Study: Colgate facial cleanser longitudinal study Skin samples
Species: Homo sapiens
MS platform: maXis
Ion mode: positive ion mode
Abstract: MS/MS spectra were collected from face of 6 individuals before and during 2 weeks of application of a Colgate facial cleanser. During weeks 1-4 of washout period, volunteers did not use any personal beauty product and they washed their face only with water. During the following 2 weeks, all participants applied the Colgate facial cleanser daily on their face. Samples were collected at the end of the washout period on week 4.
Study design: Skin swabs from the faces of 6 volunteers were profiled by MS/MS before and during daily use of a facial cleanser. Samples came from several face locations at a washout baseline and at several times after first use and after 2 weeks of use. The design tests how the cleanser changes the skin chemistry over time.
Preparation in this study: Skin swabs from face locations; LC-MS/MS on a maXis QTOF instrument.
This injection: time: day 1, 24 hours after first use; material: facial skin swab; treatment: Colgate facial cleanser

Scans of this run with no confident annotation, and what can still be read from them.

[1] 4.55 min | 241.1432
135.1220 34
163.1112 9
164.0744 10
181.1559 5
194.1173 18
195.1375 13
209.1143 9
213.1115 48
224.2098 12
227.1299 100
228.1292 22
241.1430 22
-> Tentative composition C13H21O4+. This scan alone may not settle the call.

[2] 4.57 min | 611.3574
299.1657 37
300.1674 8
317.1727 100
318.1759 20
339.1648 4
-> Tentative composition C28H60NaO8S2+.

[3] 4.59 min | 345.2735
123.0821 7
125.0939 6
145.1002 4 C11H13+
147.1149 5
163.0701 7 C5H11N2O4+
163.1050 5
168.1430 4
169.1130 5
171.0942 6
173.1173 6 C9H17O3+
183.1724 6 C12H23O+
201.1087 5
226.2150 100 C14H28NO+
227.2233 10
240.2350 16
241.2319 5
267.0717 5
269.1766 7
325.1963 6
327.1186 5
328.2388 7
345.2741 86 C18H37N2O4+ precursor
-> Likely formula C18H36N2O4 ([M+H]+, ion C18H37N2O4+). Class: Carboxylic acids and derivatives. (p = 0.75).
Possible structures for C18H36N2O4 [M+H]+ (probability): CCCCCCCCCCCC(=O)NCCN(CCO)CC(=O)O (0.48); N-[2-[2-(2-amino-2-oxoethoxy)ethoxy]ethyl]dodecanamide, CCCCCCCCCCCC(=O)NCCOCCOCC(N)=O (0.08); other (0.44)

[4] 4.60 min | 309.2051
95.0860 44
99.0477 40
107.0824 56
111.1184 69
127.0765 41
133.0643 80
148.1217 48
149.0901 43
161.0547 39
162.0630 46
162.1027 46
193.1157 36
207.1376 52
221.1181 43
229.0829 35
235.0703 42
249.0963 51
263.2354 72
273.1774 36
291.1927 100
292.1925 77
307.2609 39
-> Tentative composition C18H29O4+.

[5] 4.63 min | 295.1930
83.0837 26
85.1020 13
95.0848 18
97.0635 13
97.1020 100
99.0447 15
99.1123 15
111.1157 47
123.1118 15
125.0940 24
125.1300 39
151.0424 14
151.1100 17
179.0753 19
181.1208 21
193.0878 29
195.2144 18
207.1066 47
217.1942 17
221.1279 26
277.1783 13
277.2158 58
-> Tentative composition C14H31O4S+.

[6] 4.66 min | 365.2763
126.0509 4 C4H9NNaO2+
167.0659 3
173.1473 2
242.2385 2
262.2164 9 C17H28NO+
263.2152 3
286.2354 2 C16H32NO3+ loss of C3H6NNa
307.2711 20
308.2666 1
309.2829 2
321.2830 2
365.2758 100 C19H38N2NaO3+ precursor
-> [M+Na]+ of C19H38N2O3; probably Lauramidopropyl betaine, CCCCCCCCCCCC(=O)NCCC[N+](C)(C)CC(=O)[O-] or a near isomer. Class: Carboxylic acids and derivatives. (p = 0.86).
Possible structures for C19H38N2O3 [M+Na]+ (probability): Lauramidopropyl betaine, CCCCCCCCCCCC(=O)NCCC[N+](C)(C)CC(=O)[O-] (0.86); other (0.14)

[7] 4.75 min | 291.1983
273.1877 100 C15H29O2S+ loss of H2O
274.1911 14
291.1978 19 C15H31O3S+ precursor
-> Likely formula C15H30O3S ([M+H]+, ion C15H31O3S+). (p = 0.78)

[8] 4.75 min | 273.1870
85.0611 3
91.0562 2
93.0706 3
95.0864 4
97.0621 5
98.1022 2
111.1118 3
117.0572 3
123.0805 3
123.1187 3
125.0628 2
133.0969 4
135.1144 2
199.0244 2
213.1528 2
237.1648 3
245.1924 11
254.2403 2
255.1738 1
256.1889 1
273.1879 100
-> Losses from the precursor: CO to 245.1924, 2 H2O to 237.1648. By mass alone: 95.0864 C7H11+, 93.0706 C7H9+.

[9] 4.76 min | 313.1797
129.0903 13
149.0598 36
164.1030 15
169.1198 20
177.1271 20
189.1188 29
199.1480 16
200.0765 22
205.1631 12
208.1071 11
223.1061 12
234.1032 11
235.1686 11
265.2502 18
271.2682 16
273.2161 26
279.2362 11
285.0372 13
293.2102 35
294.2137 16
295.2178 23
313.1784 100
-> Tentative composition C15H30NaO3S+. Another ion of the same compound would help confirm this.

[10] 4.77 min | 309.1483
137.0602 5 C8H9O2+
147.0791 3 C10H11O+
157.0647 7 C11H9O+
161.0582 8 C10H9O2+
162.0661 16
163.0751 3 C10H11O2+
174.0686 4
178.0786 3
179.0821 4
188.0836 3
205.1004 3 C16H13+
207.0828 3
216.1127 3
229.0850 8 C14H13O3+ loss of C6H8
235.0750 14 C16H11O2+ loss of C4H10O
249.0920 3 C17H13O2+ loss of C3H8O
249.1229 5
255.1010 4 C16H15O3+ loss of C4H6
267.0985 5
277.1205 3 C19H17O2+ loss of CH4O
291.1967 5
309.1478 100 C20H21O3+ precursor
-> Tentative composition C20H21O3+. (p = 0.84)

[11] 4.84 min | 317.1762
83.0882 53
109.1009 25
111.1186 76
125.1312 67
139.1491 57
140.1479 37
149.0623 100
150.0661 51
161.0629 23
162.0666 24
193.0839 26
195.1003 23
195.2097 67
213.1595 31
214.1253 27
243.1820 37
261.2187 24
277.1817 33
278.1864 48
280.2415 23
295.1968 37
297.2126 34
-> Tentative composition C19H25O4+. This scan alone may not settle the call. Some main peaks are unassigned, so the spectrum may be mixed.

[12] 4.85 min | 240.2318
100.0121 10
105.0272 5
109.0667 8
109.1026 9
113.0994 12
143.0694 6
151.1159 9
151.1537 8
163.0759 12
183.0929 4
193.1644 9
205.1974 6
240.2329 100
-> The ion is C15H30NO+. This scan alone may not settle the call.

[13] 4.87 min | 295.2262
81.0696 6 C6H9+
97.1017 8 C7H13+
109.1015 5 C8H13+
111.1160 8 C8H15+
121.0995 11 C9H13+
123.0805 11 C8H11O+
125.0930 7
135.0816 5
135.1176 7 C10H15+
159.1135 7
161.1328 7 C12H17+
177.1636 100 C13H21+
178.1664 7
186.1354 6
195.1744 14 C13H23O+
241.1960 5 C18H25+ loss of 3 H2O
242.2013 5
277.2192 41
278.2186 9
279.1976 6
279.2319 13
293.2137 8
-> Likely formula C18H30O3 ([M+H]+, ion C18H31O3+). (p = 0.75)

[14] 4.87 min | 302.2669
109.1011 12 C8H13+
112.0737 9
137.0551 9
139.1145 13
163.1491 10
165.0940 7
183.1643 14
220.2114 7
224.1700 20
234.2208 15 C16H28N+ loss of CH8O3
236.2413 12
237.2395 18
248.2321 12
249.2127 13
264.2273 11
265.2030 9
265.2361 7
266.2490 100 C17H32NO+ loss of 2 H2O
267.2401 7
284.2750 10
285.2610 10
302.2629 39
-> Tentative composition C17H36NO3+. This scan alone may not settle the call. (p = 0.82).
Possible structures for C17H35NO3 [M+H]+ (probability): 2-dodecyl-5-(hydroxymethyl)pyrrolidine-3,4-diol, CCCCCCCCCCCCC1NC(CO)C(O)C1O (0.04); 2-(hydroxymethyl)-6-undecylpiperidine-3,4-diol, CCCCCCCCCCCC1CC(O)C(O)C(CO)N1 (0.03); 2-(1-hydroxytridecyl)pyrrolidine-3,4-diol, CCCCCCCCCCCCC(O)C1NCC(O)C1O (0.03); other (0.90)

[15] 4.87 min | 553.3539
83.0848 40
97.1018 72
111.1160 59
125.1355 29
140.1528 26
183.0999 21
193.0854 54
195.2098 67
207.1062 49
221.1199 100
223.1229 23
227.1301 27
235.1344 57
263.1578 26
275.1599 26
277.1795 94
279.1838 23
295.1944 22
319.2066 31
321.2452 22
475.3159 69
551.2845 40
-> The ion at 277.1795 would be the monomer if this is a proton-bound dimer. By mass alone: 111.1160 C8H15+, 97.1018 C7H13+, 83.0848 C6H11+.

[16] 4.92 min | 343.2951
121.0982 4
163.0755 5 C10H11O2+
240.2296 100 C15H30NO+
241.2344 19
343.2923 16 C19H39N2O3+ precursor
-> The ion is C19H39N2O3+. Class: Carboxylic acids and derivatives. This scan alone may not settle the call. (p = 0.98)

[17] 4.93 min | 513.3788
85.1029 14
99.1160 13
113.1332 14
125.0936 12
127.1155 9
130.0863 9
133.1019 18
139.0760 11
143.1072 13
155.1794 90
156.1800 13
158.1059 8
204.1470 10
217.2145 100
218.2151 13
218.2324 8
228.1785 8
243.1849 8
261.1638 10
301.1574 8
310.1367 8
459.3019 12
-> By mass alone: 155.1794 C11H23+, 143.1072 C8H15O2+, 133.1019 C10H13+, 113.1332 C8H17+, 99.1160 C7H15+.

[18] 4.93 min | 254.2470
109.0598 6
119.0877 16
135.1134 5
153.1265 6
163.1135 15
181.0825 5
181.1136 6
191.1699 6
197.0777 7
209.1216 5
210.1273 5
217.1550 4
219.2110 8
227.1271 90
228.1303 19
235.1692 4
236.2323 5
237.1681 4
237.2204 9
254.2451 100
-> The ion is C16H32NO+. This scan alone may not settle the call. Some main peaks are unassigned, so the spectrum may be mixed.

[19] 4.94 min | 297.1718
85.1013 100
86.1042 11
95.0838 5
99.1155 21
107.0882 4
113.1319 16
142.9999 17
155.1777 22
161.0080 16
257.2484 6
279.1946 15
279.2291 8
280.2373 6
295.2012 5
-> By mass alone: 155.1777 C11H23+, 113.1319 C8H17+, 99.1155 C7H15+, 85.1013 C6H13+. Candidate ion formulas, none certain: C16H26ClN2O+ (score 0.16, explains 46%).

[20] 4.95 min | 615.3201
239.1992 100
240.2006 19
247.1697 5 C16H23O2+
319.1550 17
320.1551 4
341.1352 7
-> Tentative composition C26H56NaO10S2+. (p = 0.79).
Possible structures for C13H28O5S [2M+Na]+ (probability): 13-hydroxytridecyl hydrogen sulfate, O=S(=O)(O)OCCCCCCCCCCCCCO (0.08); CCCCCCCCCCOCCCOS(=O)(=O)O (in silico) (0.03); other (0.89)

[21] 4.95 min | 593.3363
85.1017 13 C6H13+
96.0946 6
108.0784 4
155.1810 20
173.0231 4
177.1272 9 C12H17O+
207.0992 4 C12H15O3+
217.2147 10 C13H29O2+
239.1990 100 C15H27O2+
240.2041 16
288.1803 4
297.1751 7
298.1761 7
299.1705 7 C12H27O8+
319.1530 12
320.1534 7
321.1446 5
335.2580 5 C18H39O3S+
353.1271 4
353.1504 5
497.3082 5
593.3317 5 C26H57O10S2+ precursor
-> Tentative composition C26H57O10S2+. Another ion of the same compound would help confirm this. (p = 0.77)

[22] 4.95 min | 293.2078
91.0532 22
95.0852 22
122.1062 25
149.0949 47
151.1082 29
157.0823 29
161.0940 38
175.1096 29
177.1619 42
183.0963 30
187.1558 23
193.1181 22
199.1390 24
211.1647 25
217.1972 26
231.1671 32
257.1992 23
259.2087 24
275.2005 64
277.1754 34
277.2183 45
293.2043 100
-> By mass alone: 95.0852 C7H11+.
